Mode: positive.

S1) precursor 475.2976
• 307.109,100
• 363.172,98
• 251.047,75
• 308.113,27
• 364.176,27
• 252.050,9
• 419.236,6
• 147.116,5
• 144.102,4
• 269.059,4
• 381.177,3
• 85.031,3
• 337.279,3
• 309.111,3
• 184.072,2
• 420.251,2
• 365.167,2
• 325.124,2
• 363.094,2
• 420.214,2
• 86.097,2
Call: Likely formula C28H43O4P ([M+H]+, ion C28H44O4P+). RT = 498 s

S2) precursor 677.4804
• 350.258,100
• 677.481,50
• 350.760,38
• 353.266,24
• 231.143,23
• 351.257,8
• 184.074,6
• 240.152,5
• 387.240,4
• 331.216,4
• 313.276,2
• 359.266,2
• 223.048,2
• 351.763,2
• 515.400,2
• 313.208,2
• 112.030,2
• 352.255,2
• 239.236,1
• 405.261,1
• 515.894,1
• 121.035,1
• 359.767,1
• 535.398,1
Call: Tentative composition C34H70NaO11+. This ion alone may not settle the call. RT = 507 s

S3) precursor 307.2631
• 95.086,100 C7H11+
• 81.071,66 C6H9+
• 109.102,64 C8H13+
• 121.101,28 C9H13+
• 135.119,24
• 147.117,20 C11H15+
• 173.132,19
• 93.072,18
• 133.100,17
• 123.118,17 C9H15+
• 131.087,17 C10H11+
• 67.056,17
• 107.088,15
• 149.133,15 C11H17+
• 151.147,14
• 159.117,13 C12H15+
• 307.259,13
• 96.089,12
• 105.070,11 C8H9+
• 145.100,10
• 83.088,10
• 165.162,10
• 201.165,9
• 91.056,8
• 149.098,8
• 163.154,7
• 135.082,6 C9H11O+
• 191.146,6
Call: Likely formula C20H34O2 ([M+H]+, ion C20H35O2+). Class: Fatty Acyls. RT = 529 s

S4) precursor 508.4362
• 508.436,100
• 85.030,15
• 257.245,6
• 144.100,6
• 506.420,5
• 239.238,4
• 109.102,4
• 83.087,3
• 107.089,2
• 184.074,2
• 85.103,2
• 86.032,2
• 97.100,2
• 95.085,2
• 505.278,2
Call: Tentative composition C31H58NO4+. A better scan would help confirm this. RT = 534 s

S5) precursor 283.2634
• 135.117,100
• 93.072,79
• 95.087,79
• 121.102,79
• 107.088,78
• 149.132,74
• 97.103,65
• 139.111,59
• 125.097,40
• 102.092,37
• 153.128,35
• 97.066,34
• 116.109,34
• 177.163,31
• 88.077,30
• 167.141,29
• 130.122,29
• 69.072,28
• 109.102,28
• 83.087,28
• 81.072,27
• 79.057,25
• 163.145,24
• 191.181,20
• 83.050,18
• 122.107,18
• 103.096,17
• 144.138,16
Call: Composition C18H35O2+; not identified further. A better scan would help confirm this. RT = 543 s

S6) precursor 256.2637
• 256.263,100 precursor
• 238.253,26
• 84.081,15 C5H10N+
• 83.087,9 C6H11+
• 70.067,8
• 98.097,6 C6H12N+
• 69.070,6 C5H9+
• 97.102,4 C7H13+
• 239.259,4
• 112.113,3 C7H14N+
• 224.235,3
• 182.189,2
• 95.085,2 C7H11+
• 196.204,2
• 126.128,2 C8H16N+
• 68.052,2
• 81.069,2
• 210.221,2
Call: Likely formula C16H33NO ([M+H]+, ion C16H34NO+). RT = 551 s

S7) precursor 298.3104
• 298.310,100 precursor
• 256.264,51 C16H34NO+
• 257.264,13
• 238.251,3
• 116.108,2
• 97.102,2
• 102.091,1
• 258.271,1
• 84.082,1
• 158.160,1
• 83.087,1
• 144.135,1
• 130.123,1
Call: Likely formula C19H39NO ([M+H]+, ion C19H40NO+). RT = 555 s

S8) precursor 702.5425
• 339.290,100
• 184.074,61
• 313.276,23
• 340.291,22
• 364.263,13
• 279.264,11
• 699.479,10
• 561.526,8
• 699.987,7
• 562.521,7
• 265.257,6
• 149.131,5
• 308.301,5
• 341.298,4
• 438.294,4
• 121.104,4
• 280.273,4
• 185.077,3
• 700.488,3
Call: Composition C39H77NO7P+; not identified further. RT = 566 s

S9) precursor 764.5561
• 184.073,100
• 705.485,13 C39H71NaO7P+
• 764.554,11 precursor
• 146.982,11 C2H5NaO4P+
• 185.080,5
• 706.488,4
• 279.267,4
• 86.097,4
• 709.520,3
• 559.508,2
• 627.535,2
• 578.522,2
• 577.517,2
• 186.077,2
• 582.488,1
• 280.272,1
• 124.998,1
• 581.499,1
• 135.120,1
• 164.009,1
Call: Tentative composition C42H80NNaO7P+. RT = 573 s

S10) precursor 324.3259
• 324.326,100 precursor
• 306.317,19 C21H40N+
• 307.320,5
• 72.046,5
Call: Likely formula C21H41NO ([M+H]+, ion C21H42NO+). RT = 575 s

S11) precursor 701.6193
• 339.291,100 C21H39O3+
• 384.327,62 C26H42NO+
• 401.352,30
• 184.073,22
• 313.274,21 C19H37O3+
• 340.296,18
• 364.262,18 C22H36O4+•
• 699.474,17
• 665.602,17 C44H77N2O2+
• 279.271,15
• 561.523,14
• 699.970,13
• 385.334,12 C23H45O4+
• 698.465,11
• 666.602,10
• 314.275,9
• 402.354,7
• 698.969,6
• 562.534,6
• 135.114,5 C5H15N2O2+
• 121.101,5 C9H13+
• 155.010,5 C5H3N2O4+
• 280.267,5
• 266.285,5 C18H36N+
• 265.251,4
• 390.282,4
• 111.117,4
• 105.071,4
Call: Likely formula C44H80N2O4 ([M+H]+, ion C44H81N2O4+). A better scan would help confirm this. RT = 577 s.
Ranked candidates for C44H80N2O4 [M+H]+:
  CCCCCCC(O)CCCCCCCCCCC(=O)NCc1cccc(CNC(=O)CCCCCCCCCCC(O)CCCCCC)c1 (0.10)
  CCCCCCC(O)CCCCCCCCCCC(=O)NCc1ccc(CNC(=O)CCCCCCCCCCC(O)CCCCCC)cc1 (0.05)
  not listed (0.85)

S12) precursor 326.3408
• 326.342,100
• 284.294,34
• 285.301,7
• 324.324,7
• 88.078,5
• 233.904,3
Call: Composition C21H44NO+; not identified further. A better scan would help confirm this. RT = 581 s

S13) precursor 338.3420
• 338.342,100 precursor
• 135.118,86 C10H15+
• 97.102,82 C7H13+
• 83.087,80 C6H11+
• 149.133,78 C11H17+
• 121.101,73 C9H13+
• 114.092,62 C6H12NO+
• 100.076,61 C5H10NO+
• 95.086,57 C7H11+
• 111.081,55 C7H11O+
• 321.315,54
• 303.304,48
• 107.086,46 C8H11+
• 128.107,45 C7H14NO+
• 125.097,43 C8H13O+
• 109.102,42 C8H13+
• 111.117,40 C8H15+
• 97.066,38 C6H9O+
• 139.112,38 C9H15O+
• 142.122,37 C8H16NO+
• 93.070,37 C7H9+
• 163.149,36 C12H19+
• 81.071,32 C6H9+
• 69.072,29
• 156.139,27 C9H18NO+
• 177.164,26 C13H21+
• 296.331,24
• 153.127,23 C10H17O+
Call: Likely formula C22H43NO ([M+H]+, ion C22H44NO+). Class: Fatty Acyls. RT = 584 s

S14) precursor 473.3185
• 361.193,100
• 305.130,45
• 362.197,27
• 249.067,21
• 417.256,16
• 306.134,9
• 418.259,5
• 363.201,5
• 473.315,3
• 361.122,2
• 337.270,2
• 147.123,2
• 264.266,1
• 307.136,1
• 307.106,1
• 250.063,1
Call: Likely formula C29H45O3P ([M+H]+, ion C29H46O3P+). RT = 588 s

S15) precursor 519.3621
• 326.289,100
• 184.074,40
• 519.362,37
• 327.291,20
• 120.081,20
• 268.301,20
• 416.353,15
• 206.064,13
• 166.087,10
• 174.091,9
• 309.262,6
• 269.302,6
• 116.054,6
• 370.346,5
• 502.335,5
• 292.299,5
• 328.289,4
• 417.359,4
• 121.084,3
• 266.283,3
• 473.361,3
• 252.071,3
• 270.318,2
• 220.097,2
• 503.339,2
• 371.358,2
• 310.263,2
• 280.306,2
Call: Low-mass fragments fit 166.087 C9H12NO2+, 120.081 C8H10N+. Often a marker: 120.081 (phenylalanine immonium); isomers are possible. No formula scored well. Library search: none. RT = 597 s

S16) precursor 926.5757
• 623.504,100 C34H72O7P+
• 624.506,47
• 337.274,15
• 625.511,11
• 188.093,7 C8H14NO4+
• 842.536,7 C48H77NO9P+
• 926.572,5 precursor
• 220.037,5
• 843.533,5
• 338.278,4
• 203.179,4
• 304.082,4
• 890.554,3
• 908.560,3
• 268.059,3
• 152.070,3
• 263.236,3
• 286.072,3
• 206.101,2
• 891.560,2
• 184.075,2
• 909.569,2
• 250.049,2
• 872.538,1
• 133.102,1
• 391.279,1
• 305.981,1
• 556.307,1
Call: [M+H]+ of C49H84NO13P; a weak lead is CCC=CCC=CCC=CCC=CCC=CCC=CCCC(=O)OC(COC(=O)CCCCCCCCCCCCCCC)COP(=O)(O)OCCNCC1(O)OCC(O)C(O)C1O or something close to it. Class: Glycerophospholipids. RT = 605 s.
Ranked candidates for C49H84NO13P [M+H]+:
  CCC=CCC=CCC=CCC=CCC=CCC=CCCC(=O)OC(COC(=O)CCCCCCCCCCCCCCC)COP(=O)(O)OCCNCC1(O)OCC(O)C(O)C1O (0.56)
  not listed (0.44)

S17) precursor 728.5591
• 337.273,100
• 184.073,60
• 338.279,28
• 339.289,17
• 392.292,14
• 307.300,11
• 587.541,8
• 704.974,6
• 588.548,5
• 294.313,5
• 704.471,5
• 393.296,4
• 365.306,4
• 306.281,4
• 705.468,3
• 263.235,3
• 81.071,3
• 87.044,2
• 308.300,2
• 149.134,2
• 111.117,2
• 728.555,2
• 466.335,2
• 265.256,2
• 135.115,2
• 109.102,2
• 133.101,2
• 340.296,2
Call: Composition C41H79NO7P+; not identified further. RT = 607 s

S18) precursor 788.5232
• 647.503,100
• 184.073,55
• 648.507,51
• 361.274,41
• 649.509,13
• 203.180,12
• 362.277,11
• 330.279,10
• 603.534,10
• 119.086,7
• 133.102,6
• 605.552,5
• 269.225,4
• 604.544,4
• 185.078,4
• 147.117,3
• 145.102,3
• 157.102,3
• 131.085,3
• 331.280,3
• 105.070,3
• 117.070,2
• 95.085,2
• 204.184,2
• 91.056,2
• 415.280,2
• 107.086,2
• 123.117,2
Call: Composition C45H75NO8P+; not identified further. RT = 617 s

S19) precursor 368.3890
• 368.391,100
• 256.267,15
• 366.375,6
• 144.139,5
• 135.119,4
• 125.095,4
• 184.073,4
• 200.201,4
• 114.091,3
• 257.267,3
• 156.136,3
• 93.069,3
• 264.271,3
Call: Composition C24H50NO+; not identified further. A better scan would help confirm this. RT = 619 s

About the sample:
Source given for the study: food metagenome
Mass spectrometer: maXis
Study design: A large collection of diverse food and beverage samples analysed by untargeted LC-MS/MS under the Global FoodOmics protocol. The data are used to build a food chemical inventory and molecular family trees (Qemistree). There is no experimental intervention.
Material: beef heart 7
Method: dilution 5x
Data set: GFOP - subsets - Qemistree
MassIVE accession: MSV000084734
